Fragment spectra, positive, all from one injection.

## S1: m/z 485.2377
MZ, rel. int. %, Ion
86.0600, 20, C4H8NO+
127.0869, 19, C6H11N2O+
147.0772, 4, 
155.0818, 13, C7H11N2O2+
171.0767, 18, C7H11N2O3+
187.1077, 5, C8H15N2O3+
226.1189, 17, C10H16N3O3+
260.1239, 46, C10H18N3O5+
357.1773, 100, C15H25N4O6+
485.2357, 13, C20H33N6O8+ (precursor)
-> C20H33N6O8+; most likely C20H32N6O8 as [M+H]+. No structure assigned. Confidence 0.73. It comes off at 0.7 min.

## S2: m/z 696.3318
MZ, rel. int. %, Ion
86.0603, 8, C4H8NO+
115.0868, 11, C5H11N2O+
127.0868, 82, C6H11N2O+
155.0817, 38, C7H11N2O2+
171.0772, 8, C7H11N2O3+
226.1195, 22, C10H16N3O3+
372.1886, 31, 
542.2594, 20, 
639.3139, 8, C27H43N8O10+ loss of C2H3NO
696.3314, 100, C29H46N9O11+ (precursor)
-> C29H46N9O11+; most likely C29H45N9O11 as [M+H]+. No structure assigned. Confidence 0.82. It comes off at 0.7 min.
Chance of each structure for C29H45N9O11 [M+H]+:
CC(NC(=O)CNC(=O)C(CCC(N)=O)NC(=O)C1CCCN1C(=O)CNC(=O)C1CC(O)CN1C(=O)C1CCCN1C(=O)CN)C(=O)O (in silico) (21%)
other (79%)

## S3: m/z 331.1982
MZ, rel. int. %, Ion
86.0965, 16, C5H12N+
129.1024, 100, C6H13N2O+
157.0973, 43, C7H13N2O2+
175.1079, 97, C7H15N2O3+
211.1440, 5, C11H19N2O2+
233.0870, 18, C7H13N4O5+ loss of C7H14
256.1655, 9, C12H22N3O3+ loss of C2H5NO2
-> Best ion formula, uncertain: C14H27N4O5+. This spectrum alone may not be enough to confirm it. Confidence 0.58. It comes off at 0.8 min.
Chance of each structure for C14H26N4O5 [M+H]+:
Asn-Val-Val, CC(C)C(NC(=O)C(NC(=O)C(N)CC(N)=O)C(C)C)C(=O)O (33%)
other (67%)

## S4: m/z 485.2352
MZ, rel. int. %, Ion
86.0602, 17, C4H8NO+
127.0867, 15, C6H11N2O+
155.0815, 12, C7H11N2O2+
171.0766, 16, C7H11N2O3+
187.1081, 6, C8H15N2O3+
226.1190, 12, C10H16N3O3+
260.1241, 49, C10H18N3O5+
357.1776, 100, C15H25N4O6+
485.2370, 18, C20H33N6O8+ (precursor)
-> C20H33N6O8+; most likely C20H32N6O8 as [M+H]+. No structure assigned. Confidence 0.74. It comes off at 0.6 min.

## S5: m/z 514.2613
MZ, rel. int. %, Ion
115.0866, 35, C5H11N2O+
127.0867, 36, C6H11N2O+
141.1026, 38, C7H13N2O+
155.0817, 42, C7H11N2O2+
169.0972, 41, C8H13N2O2+
226.1187, 100, C10H16N3O3+
269.1607, 50, 
297.1564, 40, 
386.2039, 42, C16H28N5O6+
425.2144, 67, C18H29N6O6+ loss of C3H7NO2
-> C21H36N7O8+; most likely C21H35N7O8 as [M+H]+. No structure assigned. Likely class: Polypeptides. A better scan would help confirm this. Confidence 0.88. It comes off at 0.6 min.

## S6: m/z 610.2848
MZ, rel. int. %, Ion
86.0603, 18, C4H8NO+
127.0867, 96, C6H11N2O+
155.0817, 47, C7H11N2O2+
171.0768, 20, C7H11N2O3+
189.0872, 50, 
268.1287, 14, C12H18N3O4+
286.1397, 100, 
325.1500, 18, 
456.2088, 21, C19H30N5O8+
610.2854, 83, C26H40N7O10+ (precursor)
-> Tentatively NCC(=O)N1CCCC1C(=O)N1CC(O)CC1C(=O)NCC(=O)N1CCCC1C(=O)N1CC(O)CC1C(=O)NCC(=O)O or a related isomer (C26H39N7O10, [M+H]+). Confidence 0.62. It comes off at 0.6 min.
Chance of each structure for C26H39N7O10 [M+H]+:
NCC(=O)N1CCCC1C(=O)N1CC(O)CC1C(=O)NCC(=O)N1CCCC1C(=O)N1CC(O)CC1C(=O)NCC(=O)O (62%)
other (38%)

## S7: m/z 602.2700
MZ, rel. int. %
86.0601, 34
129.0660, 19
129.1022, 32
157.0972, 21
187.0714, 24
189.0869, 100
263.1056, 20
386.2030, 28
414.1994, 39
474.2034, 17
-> Small ions: 86.0601 C4H8NO+. No formula scored well. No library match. It comes off at 0.6 min.

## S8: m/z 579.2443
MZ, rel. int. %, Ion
166.0535, 100, C5H12NO3S+
187.0713, 29, C7H11N2O4+
241.1188, 12, 
258.1087, 14, C10H16N3O5+
265.1220, 21, 
322.1437, 17, 
386.2045, 13, 
393.1797, 19, 
414.1995, 17, 
579.2488, 31, C22H39N6O10S+ (precursor)
-> C22H39N6O10S+; most likely C22H38N6O10S as [M+H]+. No structure assigned. Confidence 0.81. It comes off at 0.6 min.

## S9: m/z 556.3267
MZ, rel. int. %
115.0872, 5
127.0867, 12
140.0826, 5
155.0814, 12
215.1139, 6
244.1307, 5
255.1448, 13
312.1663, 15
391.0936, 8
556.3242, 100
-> Small ions: 115.0872 C5H11N2O+. No formula scored well. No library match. It comes off at 0.6 min.

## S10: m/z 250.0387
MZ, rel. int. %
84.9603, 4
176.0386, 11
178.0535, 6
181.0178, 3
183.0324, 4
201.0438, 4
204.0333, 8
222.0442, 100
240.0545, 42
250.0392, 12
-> Reads as calcium adduct ion (CaC10H12NO4+). Confidence 0.76. It comes off at 0.7 min.

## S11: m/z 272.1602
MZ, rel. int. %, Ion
127.0866, 100, C6H11N2O+
128.0707, 3, 
155.0815, 60, C7H11N2O2+
215.1392, 24, C10H19N2O3+ loss of C2H3NO
255.1337, 4, C12H19N2O4+ loss of NH3
272.1603, 14, C12H22N3O4+ (precursor)
-> [M+H]+ of C12H21N3O4; probably Gly-Pro-Val, CC(C)C(NC(=O)C1CCCN1C(=O)CN)C(=O)O or a near isomer. Likely class: Polypeptides. Confidence 0.74. It comes off at 0.6 min.
Chance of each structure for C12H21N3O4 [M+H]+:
Gly-Pro-Val, CC(C)C(NC(=O)C1CCCN1C(=O)CN)C(=O)O (74%)
other (26%)

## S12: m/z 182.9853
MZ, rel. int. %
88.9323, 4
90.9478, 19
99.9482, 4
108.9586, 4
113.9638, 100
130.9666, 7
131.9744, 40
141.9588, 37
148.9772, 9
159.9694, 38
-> Likely inorganic or metal-containing ion. Confidence 0.80. It comes off at 0.7 min.

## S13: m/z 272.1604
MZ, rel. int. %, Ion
116.0706, 7, C5H10NO2+
127.0867, 100, C6H11N2O+
155.0817, 62, C7H11N2O2+
192.9110, 3, 
209.0921, 5, C10H13N2O3+ loss of C2H9NO
215.1394, 26, C10H19N2O3+ loss of C2H3NO
227.1030, 14, C10H15N2O4+ loss of C2H7N
248.9003, 3, 
255.1347, 6, C12H19N2O4+ loss of NH3
272.1596, 13, C12H22N3O4+ (precursor)
-> [M+H]+ of C12H21N3O4; probably Gly-Pro-Val, CC(C)C(NC(=O)C1CCCN1C(=O)CN)C(=O)O or a near isomer. Likely class: Polypeptides. Confidence 0.74. It comes off at 0.7 min.
Chance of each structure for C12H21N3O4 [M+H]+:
Gly-Pro-Val, CC(C)C(NC(=O)C1CCCN1C(=O)CN)C(=O)O (74%)
other (26%)

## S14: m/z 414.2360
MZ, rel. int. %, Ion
127.0867, 62, C6H11N2O+
143.1181, 28, C7H15N2O+
155.0818, 66, C7H11N2O2+
171.1135, 9, C8H15N2O2+
187.1079, 83, C8H15N2O3+
226.1196, 8, C10H16N3O3+
244.1295, 100, C10H18N3O4+
353.1827, 8, C16H25N4O5+ loss of C2H7NO
396.2250, 7, C18H30N5O5+ loss of H2O
414.2348, 11, C18H32N5O6+ (precursor)
-> [M+H]+ of C18H31N5O6; probably CC(N)C(=O)NC(C(=O)NCC(=O)N1CCCC1C(=O)NC(C)C(=O)O)C(C)C or a near isomer. Likely class: Polypeptides. Confidence 0.73. It comes off at 0.8 min.
Chance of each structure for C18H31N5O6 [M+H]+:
CC(N)C(=O)NC(C(=O)NCC(=O)N1CCCC1C(=O)NC(C)C(=O)O)C(C)C (73%)
other (27%)

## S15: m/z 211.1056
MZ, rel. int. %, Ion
80.9482, 15, 
98.0214, 22, C2H5NNaO2+
108.0788, 1, C5H11NNa+
113.9640, 1, 
120.0809, 1, C8H10N+ loss of H6NNaO3
128.8935, 1, 
141.1031, 1, C7H13N2O+ loss of CH3NaO2
151.9785, 1, 
211.1057, 100, C8H16N2NaO3+ (precursor)
-> Best ion formula, uncertain: C8H16N2NaO3+. Likely class: Carboxylic acids and derivatives. Confidence 0.64. It comes off at 0.8 min.

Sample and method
Acquired on: Q Exactive
Medium: King's B agar
Run type: medium control
Title: PCL1606-amyloliquefaciens defin
Tags: bacterial interactions
